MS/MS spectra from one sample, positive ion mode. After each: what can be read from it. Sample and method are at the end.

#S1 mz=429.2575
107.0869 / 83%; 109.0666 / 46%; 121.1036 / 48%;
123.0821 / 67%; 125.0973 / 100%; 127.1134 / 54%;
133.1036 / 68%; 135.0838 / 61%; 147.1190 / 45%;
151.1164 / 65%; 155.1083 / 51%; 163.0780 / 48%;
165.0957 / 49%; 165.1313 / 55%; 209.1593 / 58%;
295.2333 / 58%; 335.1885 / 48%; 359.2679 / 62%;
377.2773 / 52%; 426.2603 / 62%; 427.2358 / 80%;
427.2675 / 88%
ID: Ion formula probably C24H38NaO5+. Another ion of the same compound would help confirm this. RT = 5.1 min

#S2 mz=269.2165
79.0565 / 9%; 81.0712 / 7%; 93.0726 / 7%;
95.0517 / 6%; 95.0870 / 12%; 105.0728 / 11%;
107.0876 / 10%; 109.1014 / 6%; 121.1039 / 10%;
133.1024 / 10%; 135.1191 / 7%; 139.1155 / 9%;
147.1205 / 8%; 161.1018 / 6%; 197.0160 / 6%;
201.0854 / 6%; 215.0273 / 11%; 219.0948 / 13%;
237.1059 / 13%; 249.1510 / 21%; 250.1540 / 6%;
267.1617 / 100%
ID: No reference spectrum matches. No formula scored well. RT = 5.1 min

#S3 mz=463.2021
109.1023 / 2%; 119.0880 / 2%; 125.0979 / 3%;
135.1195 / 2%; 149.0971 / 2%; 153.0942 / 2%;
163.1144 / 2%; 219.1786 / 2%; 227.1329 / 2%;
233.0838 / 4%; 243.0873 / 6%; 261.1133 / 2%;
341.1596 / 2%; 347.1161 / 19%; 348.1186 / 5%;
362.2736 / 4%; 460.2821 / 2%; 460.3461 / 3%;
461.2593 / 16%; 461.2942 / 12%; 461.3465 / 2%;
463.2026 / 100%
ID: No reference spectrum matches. No formula scored well. Small ions: 125.0979 C8H13O+, 109.1023 C8H13+. RT = 5.3 min

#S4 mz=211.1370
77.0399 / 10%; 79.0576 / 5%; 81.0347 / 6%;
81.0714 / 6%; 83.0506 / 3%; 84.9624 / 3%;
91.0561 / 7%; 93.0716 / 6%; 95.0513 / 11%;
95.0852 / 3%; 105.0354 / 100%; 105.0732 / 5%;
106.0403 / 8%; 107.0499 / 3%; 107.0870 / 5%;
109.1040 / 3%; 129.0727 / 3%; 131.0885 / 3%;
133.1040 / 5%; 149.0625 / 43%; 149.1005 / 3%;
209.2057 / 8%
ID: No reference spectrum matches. No formula scored well. Small ions: 93.0716 C7H9+. RT = 4.9 min

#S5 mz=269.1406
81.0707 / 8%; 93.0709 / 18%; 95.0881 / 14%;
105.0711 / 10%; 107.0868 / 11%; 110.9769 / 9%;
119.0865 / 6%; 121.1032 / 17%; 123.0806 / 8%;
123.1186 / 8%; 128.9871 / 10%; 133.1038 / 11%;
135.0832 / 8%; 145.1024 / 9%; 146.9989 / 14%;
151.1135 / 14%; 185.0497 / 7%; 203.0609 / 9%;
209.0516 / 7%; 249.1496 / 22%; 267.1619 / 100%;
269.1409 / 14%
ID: Ion formula probably C14H21O5+. This scan alone may not settle the call. Much of the strong signal is not assigned to this ion. RT = 5.3 min

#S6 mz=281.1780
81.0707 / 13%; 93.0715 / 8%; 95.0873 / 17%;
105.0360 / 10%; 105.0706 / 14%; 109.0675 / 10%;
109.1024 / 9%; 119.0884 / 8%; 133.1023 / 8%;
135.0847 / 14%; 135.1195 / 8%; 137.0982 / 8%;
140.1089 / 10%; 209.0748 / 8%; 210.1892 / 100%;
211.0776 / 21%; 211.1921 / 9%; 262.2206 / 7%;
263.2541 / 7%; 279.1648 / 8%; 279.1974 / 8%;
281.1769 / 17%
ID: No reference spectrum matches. No formula scored well. Small ions: 137.0982 C9H13O+, 109.1024 C8H13+, 95.0873 C7H11+, 93.0715 C7H9+, 81.0707 C6H9+. RT = 5.0 min

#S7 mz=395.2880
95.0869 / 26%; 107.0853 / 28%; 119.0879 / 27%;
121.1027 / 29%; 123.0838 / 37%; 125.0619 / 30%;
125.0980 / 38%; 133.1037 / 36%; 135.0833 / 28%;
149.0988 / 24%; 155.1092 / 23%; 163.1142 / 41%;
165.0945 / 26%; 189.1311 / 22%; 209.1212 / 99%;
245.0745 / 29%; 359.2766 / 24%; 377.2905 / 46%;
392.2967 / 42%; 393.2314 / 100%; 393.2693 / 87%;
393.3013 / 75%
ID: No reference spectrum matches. No formula scored well. Small ions: 125.0980 C8H13O+, 121.1027 C9H13+, 95.0869 C7H11+. RT = 5.2 min

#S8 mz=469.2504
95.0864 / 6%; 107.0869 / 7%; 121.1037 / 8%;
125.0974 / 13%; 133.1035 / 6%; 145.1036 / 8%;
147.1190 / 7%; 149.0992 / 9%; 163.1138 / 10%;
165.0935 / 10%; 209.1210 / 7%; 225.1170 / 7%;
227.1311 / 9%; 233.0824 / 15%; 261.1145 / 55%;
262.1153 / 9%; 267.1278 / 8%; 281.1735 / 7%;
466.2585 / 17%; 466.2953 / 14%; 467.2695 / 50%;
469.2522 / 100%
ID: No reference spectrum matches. No formula scored well. Small ions: 107.0869 C8H11+, 95.0864 C7H11+. RT = 5.1 min

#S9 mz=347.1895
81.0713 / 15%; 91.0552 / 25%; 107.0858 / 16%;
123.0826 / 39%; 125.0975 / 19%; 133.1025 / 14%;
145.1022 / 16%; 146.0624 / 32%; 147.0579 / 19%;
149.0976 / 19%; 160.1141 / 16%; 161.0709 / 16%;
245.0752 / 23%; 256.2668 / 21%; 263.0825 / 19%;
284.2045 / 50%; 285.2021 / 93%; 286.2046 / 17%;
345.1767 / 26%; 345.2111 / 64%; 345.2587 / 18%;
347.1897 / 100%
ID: Ion formula probably C20H27O5+. This scan alone may not settle the call. Much of the strong signal is not assigned to this ion. RT = 5.3 min

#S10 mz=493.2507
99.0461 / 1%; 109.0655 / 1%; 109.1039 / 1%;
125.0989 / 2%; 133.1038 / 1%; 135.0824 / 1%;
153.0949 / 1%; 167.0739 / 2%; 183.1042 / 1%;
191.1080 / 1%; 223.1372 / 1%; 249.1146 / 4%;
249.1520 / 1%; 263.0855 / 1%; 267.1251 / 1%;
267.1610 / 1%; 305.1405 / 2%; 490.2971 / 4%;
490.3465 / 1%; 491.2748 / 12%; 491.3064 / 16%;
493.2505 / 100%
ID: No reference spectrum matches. No formula scored well. Small ions: 99.0461 C5H7O2+. RT = 5.3 min

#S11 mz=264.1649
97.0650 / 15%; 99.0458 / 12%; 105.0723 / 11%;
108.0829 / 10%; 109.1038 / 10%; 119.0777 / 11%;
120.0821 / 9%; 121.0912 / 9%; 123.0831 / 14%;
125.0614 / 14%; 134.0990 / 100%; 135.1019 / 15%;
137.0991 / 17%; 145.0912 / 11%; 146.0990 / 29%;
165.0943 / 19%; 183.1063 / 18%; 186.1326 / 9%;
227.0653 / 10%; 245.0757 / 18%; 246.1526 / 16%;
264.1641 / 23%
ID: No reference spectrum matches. Ranked ion formulas (unconfirmed): C12H26NO3S+ (score 0.50, explains 73%). Mass differences fit H2O to 246.1526. RT = 4.9 min

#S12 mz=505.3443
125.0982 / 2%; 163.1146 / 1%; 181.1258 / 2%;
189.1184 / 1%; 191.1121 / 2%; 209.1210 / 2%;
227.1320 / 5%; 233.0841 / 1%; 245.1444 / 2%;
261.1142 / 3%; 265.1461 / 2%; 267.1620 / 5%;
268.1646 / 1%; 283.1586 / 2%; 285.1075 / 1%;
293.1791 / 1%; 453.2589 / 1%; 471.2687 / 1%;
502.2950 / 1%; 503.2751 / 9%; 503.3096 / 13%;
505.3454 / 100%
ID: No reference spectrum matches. No formula scored well. Small ions: 125.0982 C8H13O+. RT = 4.9 min

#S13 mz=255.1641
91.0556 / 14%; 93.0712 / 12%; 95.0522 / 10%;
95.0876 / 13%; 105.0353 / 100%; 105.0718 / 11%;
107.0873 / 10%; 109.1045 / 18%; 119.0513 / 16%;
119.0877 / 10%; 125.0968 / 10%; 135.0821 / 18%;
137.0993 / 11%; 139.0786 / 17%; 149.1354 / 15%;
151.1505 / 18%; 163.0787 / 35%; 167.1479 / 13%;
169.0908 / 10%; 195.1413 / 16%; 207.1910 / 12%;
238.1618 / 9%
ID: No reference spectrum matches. No formula scored well. Mass differences fit C2H4O2 to 195.1413, C6H10O4 to 109.1045. Small ions: 107.0873 C8H11+, 95.0876 C7H11+, 93.0712 C7H9+. RT = 5.0 min

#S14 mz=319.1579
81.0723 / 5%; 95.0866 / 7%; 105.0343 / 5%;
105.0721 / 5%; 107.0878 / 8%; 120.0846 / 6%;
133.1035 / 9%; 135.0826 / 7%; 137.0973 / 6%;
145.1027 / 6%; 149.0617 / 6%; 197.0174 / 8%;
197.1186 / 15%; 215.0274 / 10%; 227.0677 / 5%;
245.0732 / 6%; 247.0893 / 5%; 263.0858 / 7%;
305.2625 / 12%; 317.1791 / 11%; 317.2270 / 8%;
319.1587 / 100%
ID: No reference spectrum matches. No formula scored well. Small ions: 95.0866 C7H11+. RT = 5.1 min

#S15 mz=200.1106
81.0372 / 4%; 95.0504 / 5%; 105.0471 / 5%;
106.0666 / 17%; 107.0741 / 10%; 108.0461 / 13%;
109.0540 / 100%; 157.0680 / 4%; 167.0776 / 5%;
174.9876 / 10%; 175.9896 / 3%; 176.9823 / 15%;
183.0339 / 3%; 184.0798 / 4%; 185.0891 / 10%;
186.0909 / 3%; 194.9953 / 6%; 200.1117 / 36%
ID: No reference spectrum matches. Ranked ion formulas (unconfirmed): C10H18NOS+ (score 0.80, explains 63%). Assuming C10H18NOS+: peaks explained: 106.0666 C7H8N+, 95.0504 C6H7O+. RT = 5.1 min

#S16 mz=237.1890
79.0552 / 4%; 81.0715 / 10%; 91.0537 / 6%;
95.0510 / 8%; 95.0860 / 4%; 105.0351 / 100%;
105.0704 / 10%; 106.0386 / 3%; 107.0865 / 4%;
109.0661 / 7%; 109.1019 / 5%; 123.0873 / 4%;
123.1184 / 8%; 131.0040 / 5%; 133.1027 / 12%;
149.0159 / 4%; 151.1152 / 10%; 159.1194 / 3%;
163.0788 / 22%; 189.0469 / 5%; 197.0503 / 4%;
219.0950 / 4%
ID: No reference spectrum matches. No formula scored well. Small ions: 123.1184 C9H15+, 95.0510 C6H7O+, 81.0715 C6H9+. RT = 5.3 min

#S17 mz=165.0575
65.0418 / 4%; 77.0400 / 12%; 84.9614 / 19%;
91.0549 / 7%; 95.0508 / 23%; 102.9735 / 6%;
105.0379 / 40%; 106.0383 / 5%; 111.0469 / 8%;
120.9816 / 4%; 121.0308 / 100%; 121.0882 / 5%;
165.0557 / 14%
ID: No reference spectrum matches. Ranked ion formulas (unconfirmed): C6H13O3S+ (score 0.23, explains 54%). RT = 5.1 min

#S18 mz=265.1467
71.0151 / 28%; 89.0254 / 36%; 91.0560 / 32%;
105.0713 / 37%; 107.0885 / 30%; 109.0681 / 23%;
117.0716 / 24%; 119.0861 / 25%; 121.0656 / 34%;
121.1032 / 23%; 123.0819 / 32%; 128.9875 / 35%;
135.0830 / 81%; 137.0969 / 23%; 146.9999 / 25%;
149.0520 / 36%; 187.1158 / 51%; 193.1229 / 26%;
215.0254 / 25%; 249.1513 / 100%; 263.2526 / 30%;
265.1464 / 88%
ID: Ion formula probably C15H21O4+. This scan alone may not settle the call. Much of the strong signal is not assigned to this ion. RT = 5.3 min

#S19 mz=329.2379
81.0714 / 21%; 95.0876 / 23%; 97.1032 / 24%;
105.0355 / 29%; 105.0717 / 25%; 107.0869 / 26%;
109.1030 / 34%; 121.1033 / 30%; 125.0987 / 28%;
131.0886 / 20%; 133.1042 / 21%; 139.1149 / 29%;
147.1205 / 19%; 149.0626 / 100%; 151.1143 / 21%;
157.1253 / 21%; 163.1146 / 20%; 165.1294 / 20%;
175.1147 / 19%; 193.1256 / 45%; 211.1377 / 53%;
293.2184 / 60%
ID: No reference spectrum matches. No formula scored well. Mass differences fit 2 H2O to 293.2184. Small ions: 165.1294 C11H17O+, 121.1033 C9H13+, 109.1030 C8H13+, 107.0869 C8H11+, 97.1032 C7H13+, 95.0876 C7H11+, 81.0714 C6H9+. RT = 4.9 min

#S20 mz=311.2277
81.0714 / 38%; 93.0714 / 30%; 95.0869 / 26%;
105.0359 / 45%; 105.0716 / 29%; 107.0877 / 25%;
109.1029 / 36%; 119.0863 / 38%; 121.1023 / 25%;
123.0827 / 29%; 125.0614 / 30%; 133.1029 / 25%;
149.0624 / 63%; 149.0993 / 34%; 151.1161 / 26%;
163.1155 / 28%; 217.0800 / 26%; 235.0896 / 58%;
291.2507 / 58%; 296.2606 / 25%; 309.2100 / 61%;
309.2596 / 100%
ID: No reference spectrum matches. No formula scored well. Small ions: 121.1023 C9H13+, 109.1029 C8H13+, 95.0869 C7H11+, 93.0714 C7H9+, 81.0714 C6H9+. RT = 4.9 min

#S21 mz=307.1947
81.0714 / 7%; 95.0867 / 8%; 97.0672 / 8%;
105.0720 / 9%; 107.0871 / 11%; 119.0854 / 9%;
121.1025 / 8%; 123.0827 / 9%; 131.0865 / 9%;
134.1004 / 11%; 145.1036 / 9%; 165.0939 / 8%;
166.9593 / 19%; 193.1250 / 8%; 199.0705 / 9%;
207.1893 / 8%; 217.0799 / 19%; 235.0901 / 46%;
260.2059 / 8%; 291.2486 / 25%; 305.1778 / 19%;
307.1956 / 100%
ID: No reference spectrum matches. No formula scored well. Small ions: 121.1025 C9H13+, 107.0871 C8H11+, 95.0867 C7H11+, 81.0714 C6H9+. RT = 5.0 min

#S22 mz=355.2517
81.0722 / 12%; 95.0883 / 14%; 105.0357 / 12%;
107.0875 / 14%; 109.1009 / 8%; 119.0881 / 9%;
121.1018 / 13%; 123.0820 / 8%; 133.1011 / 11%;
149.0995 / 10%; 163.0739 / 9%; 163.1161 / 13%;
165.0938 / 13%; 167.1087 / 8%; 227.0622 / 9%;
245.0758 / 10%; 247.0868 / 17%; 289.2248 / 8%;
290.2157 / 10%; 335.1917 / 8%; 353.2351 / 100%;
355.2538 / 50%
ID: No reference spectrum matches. No formula scored well. Small ions: 107.0875 C8H11+. RT = 5.4 min

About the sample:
Organism: Homo sapiens
Instrument: impact
Method: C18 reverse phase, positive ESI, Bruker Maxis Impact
Clinical group: healthy
Material: feces
Extract: methanol-water (1:1)
Study: SEED Grants - - Fecal
